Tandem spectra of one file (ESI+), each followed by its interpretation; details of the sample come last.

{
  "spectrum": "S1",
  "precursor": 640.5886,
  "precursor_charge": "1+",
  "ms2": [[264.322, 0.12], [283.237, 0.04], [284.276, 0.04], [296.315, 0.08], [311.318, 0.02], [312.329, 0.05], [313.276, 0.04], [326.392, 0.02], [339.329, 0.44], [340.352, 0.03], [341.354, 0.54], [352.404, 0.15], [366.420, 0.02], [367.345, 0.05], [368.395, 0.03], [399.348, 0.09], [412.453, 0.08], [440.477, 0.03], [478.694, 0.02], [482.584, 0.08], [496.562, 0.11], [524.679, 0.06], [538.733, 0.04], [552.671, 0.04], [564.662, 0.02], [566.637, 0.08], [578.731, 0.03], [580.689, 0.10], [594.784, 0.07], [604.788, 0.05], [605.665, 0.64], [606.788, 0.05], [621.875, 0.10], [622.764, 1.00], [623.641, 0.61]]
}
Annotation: Tentative composition C39H78NO5+. Some main peaks are unassigned, so the spectrum may be mixed. tR 63.2 min.

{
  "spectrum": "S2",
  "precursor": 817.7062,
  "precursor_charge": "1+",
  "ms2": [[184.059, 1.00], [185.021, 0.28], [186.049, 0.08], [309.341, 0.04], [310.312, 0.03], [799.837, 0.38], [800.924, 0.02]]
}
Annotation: Tentative composition C47H96N2O6P+. What was isolated is the M+2 isotope of that ion. tR 63.5 min.

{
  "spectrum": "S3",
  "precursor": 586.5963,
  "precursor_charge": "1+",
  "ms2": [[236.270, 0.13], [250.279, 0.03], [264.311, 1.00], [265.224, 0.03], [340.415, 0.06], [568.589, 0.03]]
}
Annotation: Tentative composition C40H76NO+. A better scan would help confirm this. Some main peaks are unassigned, so the spectrum may be mixed. tR 63.8 min.

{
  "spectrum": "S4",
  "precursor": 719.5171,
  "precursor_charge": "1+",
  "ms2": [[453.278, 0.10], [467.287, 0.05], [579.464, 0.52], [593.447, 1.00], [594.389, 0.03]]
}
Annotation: Tentative composition C46H72O4P+. A better scan would help confirm this. tR 64.9 min.

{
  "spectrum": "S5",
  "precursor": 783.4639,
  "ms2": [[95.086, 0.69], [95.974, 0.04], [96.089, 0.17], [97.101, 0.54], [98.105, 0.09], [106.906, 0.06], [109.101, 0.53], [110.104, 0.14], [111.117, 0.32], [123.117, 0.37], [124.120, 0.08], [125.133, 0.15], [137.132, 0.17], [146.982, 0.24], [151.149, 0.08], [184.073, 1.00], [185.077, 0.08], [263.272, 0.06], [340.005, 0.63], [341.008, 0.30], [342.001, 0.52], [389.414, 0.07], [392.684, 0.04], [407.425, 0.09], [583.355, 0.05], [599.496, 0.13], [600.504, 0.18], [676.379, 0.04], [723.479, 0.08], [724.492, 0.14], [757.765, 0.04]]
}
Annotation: Low-mass fragments fit 151.149 C11H19+, 137.132 C10H17+, 125.133 C9H17+, 123.117 C9H15+, 111.117 C8H15+, 109.101 C8H13+, 97.101 C7H13+, 95.086 C7H11+. tR 65.6 min.

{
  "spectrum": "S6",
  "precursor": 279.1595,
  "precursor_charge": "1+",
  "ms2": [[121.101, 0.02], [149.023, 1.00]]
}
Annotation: [M+H]+ of C16H22O4; a weak lead is Dibutyl phthalate, CCCCOC(=O)c1ccccc1C(=O)OCCCC or something close to it. Likely class: Benzene and substituted derivatives. tR 65.7 min.
Assigned peaks: 149.023 = C8H5O3+
Ranked candidates for C16H22O4 [M+H]+: Dibutyl phthalate, CCCCOC(=O)c1ccccc1C(=O)OCCCC 0.52; Diisobutyl phthalate, CC(C)COC(=O)c1ccccc1C(=O)OCC(C)C 0.07; MEHP, CCCCC(CC)COC(=O)c1ccccc1C(=O)O 0.05; not listed 0.36

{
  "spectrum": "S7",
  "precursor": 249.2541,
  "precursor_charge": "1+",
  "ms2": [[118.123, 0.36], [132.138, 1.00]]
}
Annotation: Low-mass fragments fit 132.138 C7H18NO+, 118.123 C6H16NO+. tR 66.4 min.

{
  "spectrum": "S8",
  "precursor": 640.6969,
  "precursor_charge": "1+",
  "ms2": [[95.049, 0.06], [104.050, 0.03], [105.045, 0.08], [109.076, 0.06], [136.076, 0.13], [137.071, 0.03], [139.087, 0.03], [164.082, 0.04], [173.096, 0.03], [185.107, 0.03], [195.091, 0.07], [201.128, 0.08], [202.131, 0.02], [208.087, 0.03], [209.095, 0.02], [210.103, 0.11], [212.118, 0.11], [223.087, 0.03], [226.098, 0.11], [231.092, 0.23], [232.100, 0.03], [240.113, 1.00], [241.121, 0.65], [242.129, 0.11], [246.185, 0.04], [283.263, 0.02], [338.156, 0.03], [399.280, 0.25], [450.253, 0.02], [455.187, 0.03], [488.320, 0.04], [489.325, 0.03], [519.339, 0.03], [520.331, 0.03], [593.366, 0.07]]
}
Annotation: Low-mass fragments fit 109.076 C6H9N2+, 105.045 C6H5N2+. tR 66.7 min.

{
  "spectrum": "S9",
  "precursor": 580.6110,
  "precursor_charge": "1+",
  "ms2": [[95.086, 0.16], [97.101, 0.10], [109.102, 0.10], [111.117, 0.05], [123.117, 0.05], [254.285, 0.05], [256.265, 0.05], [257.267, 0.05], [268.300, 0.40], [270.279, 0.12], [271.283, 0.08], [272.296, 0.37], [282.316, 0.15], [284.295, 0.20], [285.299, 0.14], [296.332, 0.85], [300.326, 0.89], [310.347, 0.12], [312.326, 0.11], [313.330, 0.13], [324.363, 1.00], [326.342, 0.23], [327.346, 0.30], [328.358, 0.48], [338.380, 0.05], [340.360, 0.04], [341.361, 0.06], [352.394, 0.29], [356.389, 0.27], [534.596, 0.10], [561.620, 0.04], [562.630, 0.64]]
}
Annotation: Likely inorganic or metal-containing ion. A better scan would help confirm this. tR 67.2 min.

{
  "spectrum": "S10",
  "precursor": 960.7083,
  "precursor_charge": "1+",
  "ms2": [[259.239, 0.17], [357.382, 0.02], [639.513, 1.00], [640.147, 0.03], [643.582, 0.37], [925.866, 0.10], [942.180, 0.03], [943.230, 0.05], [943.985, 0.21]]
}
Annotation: Tentative composition C63H94NO6+. A better scan would help confirm this. tR 68.3 min.
Assigned peaks: 639.513 = C45H67O2+; 643.582 = C46H75O+

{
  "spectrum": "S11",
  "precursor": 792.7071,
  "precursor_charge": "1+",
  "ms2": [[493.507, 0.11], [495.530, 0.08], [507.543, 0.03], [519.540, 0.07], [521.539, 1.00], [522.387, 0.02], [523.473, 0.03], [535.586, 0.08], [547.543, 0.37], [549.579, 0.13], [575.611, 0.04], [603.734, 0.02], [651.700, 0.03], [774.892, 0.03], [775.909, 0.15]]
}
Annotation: Tentative composition C49H94NO6+. tR 68.4 min.

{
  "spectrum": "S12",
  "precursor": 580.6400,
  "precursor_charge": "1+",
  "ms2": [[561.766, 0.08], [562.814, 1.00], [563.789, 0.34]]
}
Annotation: Tentative composition C39H82NO+. tR 69.3 min.

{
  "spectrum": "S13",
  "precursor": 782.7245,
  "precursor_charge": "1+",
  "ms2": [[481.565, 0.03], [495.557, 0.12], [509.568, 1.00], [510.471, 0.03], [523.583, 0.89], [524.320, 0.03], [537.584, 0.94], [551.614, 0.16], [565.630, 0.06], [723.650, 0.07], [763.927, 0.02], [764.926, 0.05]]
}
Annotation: Tentative composition C48H96NO6+. tR 69.6 min.
Assigned peaks: 509.568 = C35H73O+; 523.583 = C36H75O+; 551.614 = C38H79O+; 565.630 = C39H81O+; 723.650 = C45H87O6+

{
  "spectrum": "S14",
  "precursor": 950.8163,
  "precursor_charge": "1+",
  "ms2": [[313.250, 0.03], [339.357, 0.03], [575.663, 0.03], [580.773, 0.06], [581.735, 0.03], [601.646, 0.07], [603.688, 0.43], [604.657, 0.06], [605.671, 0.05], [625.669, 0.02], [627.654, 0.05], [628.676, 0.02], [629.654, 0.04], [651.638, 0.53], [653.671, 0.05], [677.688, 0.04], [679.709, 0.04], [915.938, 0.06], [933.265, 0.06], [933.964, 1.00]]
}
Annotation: Tentative composition C61H108NO6+. Some main peaks are unassigned, so the spectrum may be mixed. tR 70.1 min.

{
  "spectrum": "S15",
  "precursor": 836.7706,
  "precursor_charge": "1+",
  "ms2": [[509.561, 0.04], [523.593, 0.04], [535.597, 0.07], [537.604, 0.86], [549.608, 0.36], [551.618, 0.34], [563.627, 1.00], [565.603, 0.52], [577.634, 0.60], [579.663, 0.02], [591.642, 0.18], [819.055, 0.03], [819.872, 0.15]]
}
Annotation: Ion formula C52H102NO6+; adduct and structure open. A better scan would help confirm this. tR 70.4 min.

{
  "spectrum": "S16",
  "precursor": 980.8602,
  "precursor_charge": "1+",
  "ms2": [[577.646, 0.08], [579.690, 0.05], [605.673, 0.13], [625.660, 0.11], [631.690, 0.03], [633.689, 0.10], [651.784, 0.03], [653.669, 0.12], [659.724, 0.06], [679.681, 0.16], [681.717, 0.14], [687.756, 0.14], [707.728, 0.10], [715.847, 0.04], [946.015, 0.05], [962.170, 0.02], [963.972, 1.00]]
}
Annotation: Tentative composition C63H114NO6+. A better scan would help confirm this. tR 71.5 min.

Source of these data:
Species: Homo sapiens
Mass spectrometer: LTQ Orbitrap Velos
Study design: Lipidomics of primary human lung fibroblasts infected with recombinant MERS coronavirus (icMERS-CoV) or mock-infected, sampled over a 0 to 48 h time course. The design aims to capture host lipid responses to infection.
Preparation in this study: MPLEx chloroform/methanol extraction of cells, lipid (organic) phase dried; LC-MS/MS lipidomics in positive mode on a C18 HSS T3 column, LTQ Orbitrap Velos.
Time: 0 h
Material: primary lung fibroblasts
Method: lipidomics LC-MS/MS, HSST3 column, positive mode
Treatment: icMERS-CoV infection
Data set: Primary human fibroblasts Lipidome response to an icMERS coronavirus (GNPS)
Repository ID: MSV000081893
